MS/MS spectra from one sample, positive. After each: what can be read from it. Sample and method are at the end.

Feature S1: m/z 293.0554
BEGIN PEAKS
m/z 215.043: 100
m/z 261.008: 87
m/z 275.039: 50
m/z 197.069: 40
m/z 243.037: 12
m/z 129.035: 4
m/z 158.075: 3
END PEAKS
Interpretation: Ion formula probably C7H19O8P2+. Another ion of the same compound would help confirm this. Retention 2.5 min.

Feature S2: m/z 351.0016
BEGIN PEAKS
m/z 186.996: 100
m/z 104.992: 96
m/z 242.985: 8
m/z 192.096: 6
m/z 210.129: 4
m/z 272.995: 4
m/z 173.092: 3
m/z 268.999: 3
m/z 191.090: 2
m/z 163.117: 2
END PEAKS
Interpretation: Probably not a sample metabolite as such: salt cluster ion, C8H12O8Na5+. Retention 2.6 min.

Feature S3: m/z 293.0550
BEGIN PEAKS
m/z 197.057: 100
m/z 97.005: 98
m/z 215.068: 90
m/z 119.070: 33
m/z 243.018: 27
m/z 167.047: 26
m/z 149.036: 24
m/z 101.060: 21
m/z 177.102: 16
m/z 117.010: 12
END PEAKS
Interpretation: Fragments with one fitting formula: 119.070 C5H11O3+, 101.060 C5H9O2+. Ranked ion formulas (unconfirmed): C7H19O8P2+, score 0.43; C12H15NaO5P+, score 0.17. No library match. Retention 2.3 min.

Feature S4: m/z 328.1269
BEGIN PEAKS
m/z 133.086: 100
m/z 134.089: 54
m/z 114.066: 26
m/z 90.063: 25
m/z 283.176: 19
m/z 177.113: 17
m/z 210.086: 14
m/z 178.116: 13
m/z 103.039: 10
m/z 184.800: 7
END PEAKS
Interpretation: Fragments with one fitting formula: 133.086 C6H13O3+, 114.066 C4H8N3O+, 103.039 C4H7O3+. No formula scored well. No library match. Retention 2.3 min.

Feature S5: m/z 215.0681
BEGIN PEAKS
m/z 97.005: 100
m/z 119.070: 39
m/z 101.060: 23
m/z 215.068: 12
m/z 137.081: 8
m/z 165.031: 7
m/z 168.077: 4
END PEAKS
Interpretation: Ion formula probably C6H16O6P+. Retention 2.3 min.
Fragment ions: m/z 97.005 CH6O3P+ | m/z 101.060 C5H9O2+ | m/z 119.070 C5H11O3+ | m/z 165.031 C5H10O4P+ | m/z 215.068 C6H16O6P+ precursor

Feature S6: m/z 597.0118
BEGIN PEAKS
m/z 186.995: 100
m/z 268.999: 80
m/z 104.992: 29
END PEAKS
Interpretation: Probably not a sample metabolite as such: salt cluster ion, C14H21O14Na8+. Retention 2.7 min.

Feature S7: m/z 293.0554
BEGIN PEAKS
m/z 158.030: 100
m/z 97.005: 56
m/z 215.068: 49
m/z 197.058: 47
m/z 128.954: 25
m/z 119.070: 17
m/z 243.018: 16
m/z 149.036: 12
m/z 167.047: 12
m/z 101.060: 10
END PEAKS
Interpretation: Ion formula probably C7H19O8P2+. Another ion of the same compound would help confirm this. Retention 2.5 min.

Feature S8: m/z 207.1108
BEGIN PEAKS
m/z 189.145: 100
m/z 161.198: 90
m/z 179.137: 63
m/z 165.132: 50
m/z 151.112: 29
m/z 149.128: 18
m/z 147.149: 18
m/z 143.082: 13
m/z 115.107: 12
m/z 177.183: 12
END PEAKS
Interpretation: No formula scored well. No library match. Retention 2.5 min.

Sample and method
Acquired on: LTQ Velos ETD
Run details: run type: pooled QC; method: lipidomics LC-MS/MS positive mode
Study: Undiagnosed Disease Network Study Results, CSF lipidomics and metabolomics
